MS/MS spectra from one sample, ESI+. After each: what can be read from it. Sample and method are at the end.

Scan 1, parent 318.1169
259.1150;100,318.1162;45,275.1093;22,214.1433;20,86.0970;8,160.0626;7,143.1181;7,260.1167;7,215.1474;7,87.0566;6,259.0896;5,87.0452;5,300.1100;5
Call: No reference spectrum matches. Ranked ion formulas (unconfirmed): C17H20NO3S+, score 0.12. Small ions: 86.0970 C5H12N+. Eluted at 74 s.

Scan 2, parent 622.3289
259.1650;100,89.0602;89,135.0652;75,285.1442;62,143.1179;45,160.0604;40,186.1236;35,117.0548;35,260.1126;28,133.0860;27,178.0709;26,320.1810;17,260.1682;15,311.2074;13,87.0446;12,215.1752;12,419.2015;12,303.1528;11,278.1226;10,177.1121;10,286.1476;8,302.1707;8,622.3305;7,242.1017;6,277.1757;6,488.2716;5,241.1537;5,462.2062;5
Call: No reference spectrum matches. Formula: undetermined. Small ions: 117.0548 C5H9O3+, 89.0602 C4H9O2+, 87.0446 C4H7O2+. Possible markers: 89.0602 (polyethylene glycol unit). Eluted at 184 s.

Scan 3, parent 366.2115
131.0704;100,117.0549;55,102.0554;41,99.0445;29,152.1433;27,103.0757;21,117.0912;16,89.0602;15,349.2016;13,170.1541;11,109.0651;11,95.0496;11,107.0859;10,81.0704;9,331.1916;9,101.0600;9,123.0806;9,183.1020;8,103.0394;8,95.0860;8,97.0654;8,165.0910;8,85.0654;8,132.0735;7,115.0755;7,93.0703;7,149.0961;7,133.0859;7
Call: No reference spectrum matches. Ranked ion formulas (unconfirmed): C16H32NO8+, score 0.72; C20H32NO3S+, score 0.12. Small ions: 152.1433 C10H18N+, 117.0549 C5H9O3+, 103.0757 C5H11O2+, 102.0554 C4H8NO2+, 99.0445 C5H7O2+. Eluted at 187 s.

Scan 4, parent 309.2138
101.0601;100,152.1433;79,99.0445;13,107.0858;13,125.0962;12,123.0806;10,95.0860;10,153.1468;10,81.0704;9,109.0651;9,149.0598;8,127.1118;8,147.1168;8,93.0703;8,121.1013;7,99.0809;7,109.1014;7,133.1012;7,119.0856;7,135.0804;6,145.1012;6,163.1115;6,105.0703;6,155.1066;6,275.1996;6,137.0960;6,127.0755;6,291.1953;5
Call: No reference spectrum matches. Formula: undetermined. Small ions: 152.1433 C10H18N+, 107.0858 C8H11+, 101.0601 C5H9O2+, 99.0445 C5H7O2+, 95.0860 C7H11+. Eluted at 193 s.

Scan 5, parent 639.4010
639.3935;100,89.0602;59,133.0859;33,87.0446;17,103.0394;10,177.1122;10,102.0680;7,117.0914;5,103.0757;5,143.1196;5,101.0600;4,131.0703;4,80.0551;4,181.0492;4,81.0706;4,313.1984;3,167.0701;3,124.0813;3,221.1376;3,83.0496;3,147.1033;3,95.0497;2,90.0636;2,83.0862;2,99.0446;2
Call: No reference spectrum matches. Formula: undetermined. Small ions: 117.0914 C6H13O2+, 103.0757 C5H11O2+, 103.0394 C4H7O3+, 89.0602 C4H9O2+, 87.0446 C4H7O2+. Possible markers: 89.0602 (polyethylene glycol unit). Eluted at 223 s.

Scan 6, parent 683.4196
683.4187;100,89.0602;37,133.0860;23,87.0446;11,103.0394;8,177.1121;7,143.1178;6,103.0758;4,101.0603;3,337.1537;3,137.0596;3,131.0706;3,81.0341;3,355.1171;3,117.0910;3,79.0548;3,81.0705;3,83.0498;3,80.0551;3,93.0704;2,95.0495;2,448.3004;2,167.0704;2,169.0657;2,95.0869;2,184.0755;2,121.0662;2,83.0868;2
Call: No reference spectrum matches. Formula: undetermined. Small ions: 103.0758 C5H11O2+, 103.0394 C4H7O3+, 101.0603 C5H9O2+, 89.0602 C4H9O2+, 87.0446 C4H7O2+. Possible markers: 89.0602 (polyethylene glycol unit). Eluted at 223 s.

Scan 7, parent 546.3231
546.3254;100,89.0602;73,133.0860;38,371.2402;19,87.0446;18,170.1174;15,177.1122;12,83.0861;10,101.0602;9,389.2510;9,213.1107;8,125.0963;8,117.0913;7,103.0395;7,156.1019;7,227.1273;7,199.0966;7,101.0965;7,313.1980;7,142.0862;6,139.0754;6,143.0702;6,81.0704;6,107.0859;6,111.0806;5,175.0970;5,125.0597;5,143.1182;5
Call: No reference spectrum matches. Formula: undetermined. Small ions: 117.0913 C6H13O2+, 101.0602 C5H9O2+, 89.0602 C4H9O2+, 87.0446 C4H7O2+, 83.0861 C6H11+. Possible markers: 89.0602 (polyethylene glycol unit). Eluted at 234 s.

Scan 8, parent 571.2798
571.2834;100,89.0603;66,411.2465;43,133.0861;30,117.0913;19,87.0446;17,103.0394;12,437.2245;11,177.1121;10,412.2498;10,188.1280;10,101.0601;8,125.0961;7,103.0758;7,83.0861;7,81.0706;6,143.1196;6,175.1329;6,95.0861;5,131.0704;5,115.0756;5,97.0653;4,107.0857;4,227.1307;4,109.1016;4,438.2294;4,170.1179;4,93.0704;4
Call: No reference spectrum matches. Formula: undetermined. Small ions: 117.0913 C6H13O2+, 103.0394 C4H7O3+, 101.0601 C5H9O2+, 89.0603 C4H9O2+, 87.0446 C4H7O2+. Possible markers: 89.0603 (polyethylene glycol unit). Eluted at 236 s.

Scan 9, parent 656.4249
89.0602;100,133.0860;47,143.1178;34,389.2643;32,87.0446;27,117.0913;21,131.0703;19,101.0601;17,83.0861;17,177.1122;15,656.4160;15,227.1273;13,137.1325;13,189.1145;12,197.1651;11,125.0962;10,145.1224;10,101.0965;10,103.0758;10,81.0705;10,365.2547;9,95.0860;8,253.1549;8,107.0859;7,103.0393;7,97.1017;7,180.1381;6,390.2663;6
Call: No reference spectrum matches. Formula: undetermined. Small ions: 117.0913 C6H13O2+, 101.0601 C5H9O2+, 89.0602 C4H9O2+, 87.0446 C4H7O2+, 83.0861 C6H11+. Possible markers: 89.0602 (polyethylene glycol unit). Eluted at 269 s.

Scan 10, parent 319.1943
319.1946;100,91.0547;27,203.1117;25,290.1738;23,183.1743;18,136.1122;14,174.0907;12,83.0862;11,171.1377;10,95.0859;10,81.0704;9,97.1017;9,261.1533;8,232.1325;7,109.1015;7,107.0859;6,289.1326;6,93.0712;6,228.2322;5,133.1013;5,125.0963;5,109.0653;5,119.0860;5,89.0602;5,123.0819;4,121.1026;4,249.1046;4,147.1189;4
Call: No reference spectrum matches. Formula: undetermined. Small ions: 136.1122 C9H14N+, 95.0859 C7H11+, 91.0547 C7H7+, 83.0862 C6H11+, 81.0704 C6H9+. Possible markers: 91.0547 (benzyl or tropylium). Eluted at 271 s.

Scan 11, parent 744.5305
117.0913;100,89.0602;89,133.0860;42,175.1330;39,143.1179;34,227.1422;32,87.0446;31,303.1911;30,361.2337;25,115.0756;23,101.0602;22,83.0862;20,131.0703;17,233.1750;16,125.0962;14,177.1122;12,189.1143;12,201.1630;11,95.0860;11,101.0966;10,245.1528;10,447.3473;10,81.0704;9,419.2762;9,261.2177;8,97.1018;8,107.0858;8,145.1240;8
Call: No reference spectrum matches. Formula: undetermined. Small ions: 117.0913 C6H13O2+, 115.0756 C6H11O2+, 101.0602 C5H9O2+, 89.0602 C4H9O2+, 87.0446 C4H7O2+. Possible markers: 89.0602 (polyethylene glycol unit). Eluted at 272 s.

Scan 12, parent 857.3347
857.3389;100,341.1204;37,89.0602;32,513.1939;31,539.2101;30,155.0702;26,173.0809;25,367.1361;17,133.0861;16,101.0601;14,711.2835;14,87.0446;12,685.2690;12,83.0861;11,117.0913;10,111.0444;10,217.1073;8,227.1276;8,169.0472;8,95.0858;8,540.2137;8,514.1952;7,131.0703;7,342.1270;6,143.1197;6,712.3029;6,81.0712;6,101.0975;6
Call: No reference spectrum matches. Formula: undetermined. Small ions: 117.0913 C6H13O2+, 101.0601 C5H9O2+, 89.0602 C4H9O2+, 87.0446 C4H7O2+, 83.0861 C6H11+. Possible markers: 89.0602 (polyethylene glycol unit). Eluted at 282 s.

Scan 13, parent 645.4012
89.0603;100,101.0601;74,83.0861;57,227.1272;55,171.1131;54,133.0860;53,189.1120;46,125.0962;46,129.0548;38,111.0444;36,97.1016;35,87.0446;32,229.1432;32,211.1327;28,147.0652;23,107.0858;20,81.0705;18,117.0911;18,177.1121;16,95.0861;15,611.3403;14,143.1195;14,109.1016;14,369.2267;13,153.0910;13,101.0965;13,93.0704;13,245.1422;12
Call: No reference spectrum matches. Ranked ion formulas (unconfirmed): C37H57O9+, score 0.45. Small ions: 111.0444 C6H7O2+, 101.0601 C5H9O2+, 97.1016 C7H13+, 89.0603 C4H9O2+, 83.0861 C6H11+. Possible markers: 89.0603 (polyethylene glycol unit). Eluted at 295 s.

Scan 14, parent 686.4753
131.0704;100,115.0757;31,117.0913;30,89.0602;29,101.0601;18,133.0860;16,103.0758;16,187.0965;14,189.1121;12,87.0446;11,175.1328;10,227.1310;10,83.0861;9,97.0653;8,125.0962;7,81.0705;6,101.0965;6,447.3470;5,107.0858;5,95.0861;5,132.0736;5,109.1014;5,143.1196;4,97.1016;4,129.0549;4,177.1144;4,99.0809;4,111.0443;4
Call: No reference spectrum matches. Ranked ion formulas (unconfirmed): C37H69NO8P+, score 0.77. Top candidate: [M+H]+ of C37H68NO8P. Under C37H69NO8P+: fragment formulas: 131.0704 C6H11O3+, 117.0913 C6H13O2+, 115.0757 C6H11O2+, 101.0601 C5H9O2+. Eluted at 297 s.

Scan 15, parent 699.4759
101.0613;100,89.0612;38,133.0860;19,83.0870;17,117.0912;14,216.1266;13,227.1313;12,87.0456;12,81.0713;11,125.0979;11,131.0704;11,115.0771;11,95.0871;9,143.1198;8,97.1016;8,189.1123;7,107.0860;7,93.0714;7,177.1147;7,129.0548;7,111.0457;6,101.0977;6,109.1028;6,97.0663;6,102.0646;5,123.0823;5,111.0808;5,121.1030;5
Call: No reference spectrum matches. Formula: undetermined. Small ions: 117.0912 C6H13O2+, 111.0808 C7H11O+, 107.0860 C8H11+, 97.1016 C7H13+. Eluted at 299 s.

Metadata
Listed for the study as a whole: Homo sapiens, environmental samples
Mass spectrometer: Orbitrap (Q-Exactive)
Study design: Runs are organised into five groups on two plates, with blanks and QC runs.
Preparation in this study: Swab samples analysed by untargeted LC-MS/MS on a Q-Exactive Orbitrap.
Material: swab
